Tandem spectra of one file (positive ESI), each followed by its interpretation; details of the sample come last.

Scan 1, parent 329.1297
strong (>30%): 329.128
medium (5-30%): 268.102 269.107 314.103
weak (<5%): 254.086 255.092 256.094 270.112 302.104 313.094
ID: Reads as metal adduct ion. Eluted at 156 s.

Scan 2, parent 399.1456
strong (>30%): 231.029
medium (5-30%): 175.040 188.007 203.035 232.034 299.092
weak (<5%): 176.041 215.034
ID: Composition C22H23O7+; not identified further. Likely class: Coumarins and derivatives. Eluted at 201 s.
Possible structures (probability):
CC=C(C)C(=O)OC(COc1c2occc2c(OC)c2ccc(=O)oc12)C(C)(C)O as [M+H-H2O]+ (0.21)
7H-Furo[3,2-g][1]benzopyran, 2-butenoic acid deriv., CC=C(C)C(=O)OC(COc1c2ccoc2c(OC)c2oc(=O)ccc12)C(C)(C)O as [M+H-H2O]+ (0.12)
C=C(C)C(COc1c2occc2c(OC)c2ccc(=O)oc12)OC(=O)C(C)=CC as [M+H]+ (in silico) (0.05)
not listed (0.62)
Fragment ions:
175.040: C10H7O3+
203.035: C11H7O4+ (C11H16O3 lost)
215.034: C12H7O4+ (C10H16O3 lost)
231.029: C12H7O5+ (C10H16O2 lost)
299.092: C17H15O5+ (C5H8O2 lost)

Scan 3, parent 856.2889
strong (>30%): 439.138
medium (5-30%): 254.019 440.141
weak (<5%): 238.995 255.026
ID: Composition C44H48NaO16+; not identified further. What was isolated is the M+1 isotope of that ion. Eluted at 204 s.

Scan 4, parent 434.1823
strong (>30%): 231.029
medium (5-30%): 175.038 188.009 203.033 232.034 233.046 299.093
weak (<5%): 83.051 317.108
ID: Tentatively CC=C(C)C(=O)OC(COc1c2occc2c(OC)c2ccc(=O)oc12)C(C)(C)O (C22H24O8, [M+NH4]+). Likely class: Coumarins and derivatives. Eluted at 207 s.
Possible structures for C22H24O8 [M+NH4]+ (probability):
CC=C(C)C(=O)OC(COc1c2occc2c(OC)c2ccc(=O)oc12)C(C)(C)O (0.52)
7H-Furo[3,2-g][1]benzopyran, 2-butenoic acid deriv., CC=C(C)C(=O)OC(COc1c2ccoc2c(OC)c2oc(=O)ccc12)C(C)(C)O (0.11)
not listed (0.37)
Fragment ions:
83.051: C5H7O+
175.038: C10H7O3+
203.033: C11H7O4+
231.029: C12H7O5+
233.046: C12H9O5+
299.093: C17H15O5+ (C5H13NO3 lost)

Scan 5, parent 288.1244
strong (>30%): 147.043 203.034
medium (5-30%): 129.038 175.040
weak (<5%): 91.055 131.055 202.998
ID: Tentatively Imperatorin, CC(C)=CCOc1c2occc2cc2ccc(=O)oc12 (C16H14O4, [M+NH4]+). Likely class: Coumarins and derivatives. Eluted at 211 s.
Possible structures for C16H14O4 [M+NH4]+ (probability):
Imperatorin, CC(C)=CCOc1c2occc2cc2ccc(=O)oc12 (0.62)
9-(2-methylbut-3-en-2-yloxy)furo[3,2-g]chromen-7-one, C=CC(C)(C)Oc1c2occc2cc2ccc(=O)oc12 (0.11)
isoimperatorin, CC(C)=CCOc1c2ccoc2cc2oc(=O)ccc12 (0.07)
Lanatin, CC(C)=CCOc1cc2occc2c2oc(=O)ccc12 (0.06)
not listed (0.14)
Fragment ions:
91.055: C7H7+ (C9H11NO4 lost)
147.043: C9H7O2+ (C7H11NO2 lost)
175.040: C10H7O3+ (C6H11NO lost)
203.034: C11H7O4+ (C5H11N lost)

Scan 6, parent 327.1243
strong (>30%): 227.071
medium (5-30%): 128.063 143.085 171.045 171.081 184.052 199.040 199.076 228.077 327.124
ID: Likely formula C19H18O5 ([M+H]+, ion C19H19O5+). Eluted at 224 s.
Fragment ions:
143.085: C11H11+ (C8H8O5 lost)
171.045: C11H7O2+ (C8H12O3 lost)
171.081: C12H11O+ (C7H8O4 lost)
199.040: C12H7O3+ (C7H12O2 lost)
199.076: C13H11O2+ (C6H8O3 lost)
227.071: C14H11O3+ (C5H8O2 lost)
327.124: C19H19O5+ precursor

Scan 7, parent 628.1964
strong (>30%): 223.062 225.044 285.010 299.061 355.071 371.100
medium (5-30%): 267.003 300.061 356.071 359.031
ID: Reads as siloxane background ion. Eluted at 302 s.

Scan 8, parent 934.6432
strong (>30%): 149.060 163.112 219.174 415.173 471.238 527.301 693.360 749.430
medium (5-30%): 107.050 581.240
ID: Ion formula probably C56H88NO10+. Eluted at 323 s.
Fragment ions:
107.050: C7H7O+
149.060: C9H9O2+
163.112: C11H15O+
219.174: C15H23O+
471.238: C27H35O7+
527.301: C31H43O7+
581.240: C32H37O10+
693.360: C40H53O10+
749.430: C44H61O10+ (C12H27N lost)

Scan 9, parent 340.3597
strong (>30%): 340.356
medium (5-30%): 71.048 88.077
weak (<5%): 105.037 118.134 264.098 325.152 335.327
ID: Composition C22H46NO+; not identified further. A better scan would help confirm this. Eluted at 325 s.

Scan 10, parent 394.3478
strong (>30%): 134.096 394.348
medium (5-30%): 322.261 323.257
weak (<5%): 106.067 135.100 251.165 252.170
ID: Likely DODPA, CC(C)(C)CC(C)(C)c1ccc(Nc2ccc(C(C)(C)CC(C)(C)C)cc2)cc1 (C28H43N, [M+H]+). Eluted at 338 s.
Possible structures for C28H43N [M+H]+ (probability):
DODPA, CC(C)(C)CC(C)(C)c1ccc(Nc2ccc(C(C)(C)CC(C)(C)C)cc2)cc1 (0.77)
not listed (0.23)
Fragment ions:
106.067: C7H8N+
134.096: C9H12N+
394.348: C28H44N+ precursor

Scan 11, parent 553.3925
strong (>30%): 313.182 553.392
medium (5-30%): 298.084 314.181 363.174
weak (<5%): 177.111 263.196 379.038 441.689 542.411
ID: Ion formula probably C30H58NaO5S+. Eluted at 347 s.
Possible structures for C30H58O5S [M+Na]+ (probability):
Didodecyl 3,3'-sulphinylbispropionate, CCCCCCCCCCCCOC(=O)CC[S+]([O-])CCC(=O)OCCCCCCCCCCCC (0.37)
not listed (0.63)
Fragment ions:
263.196: C15H28NaO2+
553.392: C30H58NaO5S+ precursor

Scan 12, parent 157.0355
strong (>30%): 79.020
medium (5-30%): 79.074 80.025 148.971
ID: Ion formula probably C4H13O2S2+. A better scan would help confirm this. Eluted at 420 s.
Fragment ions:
79.020: C2H7OS+ (C2H6OS lost)

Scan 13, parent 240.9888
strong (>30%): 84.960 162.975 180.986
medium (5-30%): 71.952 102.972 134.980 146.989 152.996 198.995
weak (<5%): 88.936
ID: Reads as inorganic or metal-containing ion. Eluted at 474 s.

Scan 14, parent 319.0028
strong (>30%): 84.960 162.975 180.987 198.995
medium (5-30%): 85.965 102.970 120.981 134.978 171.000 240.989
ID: Reads as inorganic or metal-containing ion. Eluted at 476 s.

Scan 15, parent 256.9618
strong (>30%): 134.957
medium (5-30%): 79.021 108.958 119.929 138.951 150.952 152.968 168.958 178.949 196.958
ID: Reads as inorganic or metal-containing ion. Eluted at 478 s.

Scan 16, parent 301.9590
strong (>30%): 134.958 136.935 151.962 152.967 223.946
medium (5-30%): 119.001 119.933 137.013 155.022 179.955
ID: Reads as inorganic or metal-containing ion. Eluted at 478 s.

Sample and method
Acquired on: Maxis II HD Bruker q-TOF
Material: methyl 18-hydroxy-1,3,11,12,14,15,16,17,18,19,20,21-dodecahydroyohimban-19-carboxylate
Run type: standard
Dataset: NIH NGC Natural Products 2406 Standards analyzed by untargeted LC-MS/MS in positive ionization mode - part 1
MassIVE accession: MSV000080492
